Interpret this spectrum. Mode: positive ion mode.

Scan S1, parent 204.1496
69.045 : 1 C3H5N2+
80.050 : 2 C5H6N+
84.044 : 1
105.070 : 16 C8H9+ (C4H9N3 lost)
110.060 : 2
120.081 : 1
126.055 : 2
134.071 : 2 C7H8N3+ (C5H10 lost)
134.097 : 1
136.112 : 1 C9H14N+ (C3H4N2 lost)
138.055 : 2
147.044 : 2
147.079 : 5 C8H9N3+•
176.070 : 1
176.107 : 1
186.089 : 4
186.103 : 1
204.149 : 100 C12H18N3+ precursor
Annotation: Best ion formula, uncertain: C12H18N3+. Estimated probability 0.65. RT = 185 s

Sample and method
Source given for the study: environmental samples
Instrument: Q Exactive
Study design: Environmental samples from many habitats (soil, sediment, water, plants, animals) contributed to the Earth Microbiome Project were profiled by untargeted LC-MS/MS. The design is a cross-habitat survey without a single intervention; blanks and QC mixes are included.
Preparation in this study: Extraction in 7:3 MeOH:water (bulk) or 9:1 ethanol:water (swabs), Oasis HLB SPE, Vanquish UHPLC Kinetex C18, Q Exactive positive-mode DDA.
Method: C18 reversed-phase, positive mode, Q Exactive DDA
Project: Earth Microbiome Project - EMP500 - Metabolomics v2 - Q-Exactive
